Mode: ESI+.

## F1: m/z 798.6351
183.9918; 1.00 <C7H5O4P+•> | 657.6578; 0.72 | 738.6582; 0.05 | 739.5952; 0.08 | 755.6072; 0.04.
-> Best ion formula, uncertain: C46H89NO7P+. A better scan would help confirm this. Eluted at 3614 s.

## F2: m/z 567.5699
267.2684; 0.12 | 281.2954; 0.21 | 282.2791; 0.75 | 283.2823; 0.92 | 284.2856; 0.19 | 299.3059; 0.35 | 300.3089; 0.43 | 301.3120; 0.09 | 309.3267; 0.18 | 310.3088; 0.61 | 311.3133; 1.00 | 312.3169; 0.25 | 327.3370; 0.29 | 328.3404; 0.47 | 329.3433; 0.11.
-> The ion is C36H73N2O2+. What was isolated is the M+2 isotope of that ion. Eluted at 3619 s.

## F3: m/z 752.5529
120.9661; 0.20 | 121.1011; 0.03 | 135.1168; 0.03 | 145.9979; 0.07 <C2H6NNaO3P+> | 164.0084; 0.61 <C2H8NNaO4P+> | 279.2682; 0.09 <C19H35O+> | 307.2995; 0.07 <C21H39O+> | 361.2738; 0.11 <C23H37O3+> | 386.2433; 0.04 | 392.2922; 0.04 | 441.2379; 0.07 <C21H39NaO6P+> | 469.2685; 0.09 <C23H43NaO6P+> | 589.5551; 0.23 <C39H73O3+> | 590.5583; 0.04 | 611.5374; 0.17 <C39H72NaO3+> | 612.5413; 0.03 | 709.5142; 1.00 <C39H75NaO7P+ loss of C2H5N> | 710.5178; 0.20 | 752.5556; 0.32 <precursor>.
-> Tentatively the lipid PE O-36:2 (C41H80NO7P, [M+Na]+). Eluted at 3624 s.

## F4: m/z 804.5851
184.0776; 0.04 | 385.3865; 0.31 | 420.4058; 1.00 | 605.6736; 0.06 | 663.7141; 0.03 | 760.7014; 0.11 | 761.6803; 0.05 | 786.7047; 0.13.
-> The ion is C47H83NO7P+. A better scan would help confirm this. Much of the strong signal is not assigned to this ion. Eluted at 3628 s.

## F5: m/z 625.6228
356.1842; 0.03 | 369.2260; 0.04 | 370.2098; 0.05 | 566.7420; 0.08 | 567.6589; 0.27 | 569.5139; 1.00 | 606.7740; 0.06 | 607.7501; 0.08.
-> Likely inorganic or metal-containing ion. Eluted at 3629 s.

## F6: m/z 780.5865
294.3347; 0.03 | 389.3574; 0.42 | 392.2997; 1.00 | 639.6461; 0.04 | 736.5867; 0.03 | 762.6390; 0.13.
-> Best ion formula, uncertain: C45H83NO7P+. A better scan would help confirm this. Eluted at 3636 s.

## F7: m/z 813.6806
184.0002; 1.00 <C3H7NO6P+> | 184.9243; 0.06 | 629.6165; 0.03 | 795.7542; 0.13 | 796.7429; 0.11.
-> Tentatively the lipid SM 42:2;O2 (C47H93N2O6P, [M+H]+). Eluted at 3644 s.

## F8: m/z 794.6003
93.0695; 0.04 | 95.0852; 0.09 <C7H11+> | 97.0645; 0.05 <C6H9O+> | 97.1009; 0.05 <C7H13+> | 107.0853; 0.04 | 109.1010; 0.06 <C8H13+> | 121.1011; 0.07 <C9H13+> | 135.1168; 0.06 <C10H15+> | 146.9818; 1.00 <C2H5NaO4P+> | 184.0732; 0.43 | 279.2679; 0.04 <C19H35O+> | 307.2993; 0.29 <C21H39O+> | 589.5549; 0.05 <C39H73O3+> | 611.5363; 0.05 <C39H72NaO3+> | 735.5294; 0.12 <C41H77NaO7P+ loss of C3H9N>.
-> Tentatively the lipid PC O-36:2 (C44H86NO7P, [M+Na]+). Eluted at 3644 s.

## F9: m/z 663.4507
439.2030; 0.13 <C26H32O4P+> | 495.2654; 1.00 <C30H40O4P+> | 551.3277; 0.78 <C34H48O4P+> | 607.3903; 0.28 <C38H56O4P+ loss of C4H8> | 663.4539; 0.05 <precursor>.
-> Likely Tris(2,4-di-tert-butylphenyl)phosphate, CC(C)(C)c1ccc(OP(=O)(Oc2ccc(C(C)(C)C)cc2C(C)(C)C)Oc2ccc(C(C)(C)C)cc2C(C)(C)C)c(C(C)(C)C)c1 or a close isomer (C42H63O4P, [M+H]+). Class: Organic phosphoric acids and derivatives. Eluted at 3647 s.
Structure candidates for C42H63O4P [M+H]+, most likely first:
  Tris(2,4-di-tert-butylphenyl)phosphate, CC(C)(C)c1ccc(OP(=O)(Oc2ccc(C(C)(C)C)cc2C(C)(C)C)Oc2ccc(C(C)(C)C)cc2C(C)(C)C)c(C(C)(C)C)c1 0.40
  tris(3,5-ditert-butylphenyl) phosphate, CC(C)(C)c1cc(OP(=O)(Oc2cc(C(C)(C)C)cc(C(C)(C)C)c2)Oc2cc(C(C)(C)C)cc(C(C)(C)C)c2)cc(C(C)(C)C)c1 0.04
  other 0.56

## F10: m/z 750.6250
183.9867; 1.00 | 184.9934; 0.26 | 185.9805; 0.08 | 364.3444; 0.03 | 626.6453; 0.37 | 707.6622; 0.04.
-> Best ion formula, uncertain: C42H87NO7P+. What was isolated is the M+2 isotope of that ion. Eluted at 3651 s.

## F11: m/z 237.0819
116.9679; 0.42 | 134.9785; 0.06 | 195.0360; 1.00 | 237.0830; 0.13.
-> Reads as calcium adduct ion (CaC8H21O3S+). Eluted at 3654 s.

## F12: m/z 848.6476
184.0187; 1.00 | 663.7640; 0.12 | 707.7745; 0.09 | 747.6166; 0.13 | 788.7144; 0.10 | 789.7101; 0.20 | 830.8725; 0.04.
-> Best ion formula, uncertain: C50H91NO7P+. A better scan would help confirm this. Eluted at 3657 s.

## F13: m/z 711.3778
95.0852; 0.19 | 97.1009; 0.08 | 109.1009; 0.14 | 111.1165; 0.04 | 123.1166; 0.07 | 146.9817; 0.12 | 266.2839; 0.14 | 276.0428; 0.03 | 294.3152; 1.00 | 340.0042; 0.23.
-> Small ions: 123.1166 C9H15+, 109.1009 C8H13+, 97.1009 C7H13+, 95.0852 C7H11+. Eluted at 3659 s.

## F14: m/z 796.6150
146.9818; 0.56 <C2H5NaO4P+> | 184.0732; 0.35 | 591.5706; 0.48 <C39H75O3+> | 592.5743; 0.06 | 613.5527; 0.24 | 614.5563; 0.03 | 737.5453; 1.00 <C41H79NaO7P+ loss of C3H9N> | 738.5485; 0.14 | 796.6176; 0.12 <precursor>.
-> Best ion formula, uncertain: C44H88NNaO7P+. Class: Glycerophospholipids. Eluted at 3662 s.

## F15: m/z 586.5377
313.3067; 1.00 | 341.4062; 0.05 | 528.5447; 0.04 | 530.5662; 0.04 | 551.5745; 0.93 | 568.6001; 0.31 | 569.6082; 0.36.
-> The ion is C35H72NO5+. A better scan would help confirm this. Much of the strong signal is not assigned to this ion. Eluted at 3665 s.

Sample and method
Organism or sample type: Homo sapiens
MS platform: LTQ Orbitrap Velos
Method: lipidomics, positive mode
Time: 18 hours
Material: Calu-3 2B4 cells
Treatment: icMERS-CoV infection
Data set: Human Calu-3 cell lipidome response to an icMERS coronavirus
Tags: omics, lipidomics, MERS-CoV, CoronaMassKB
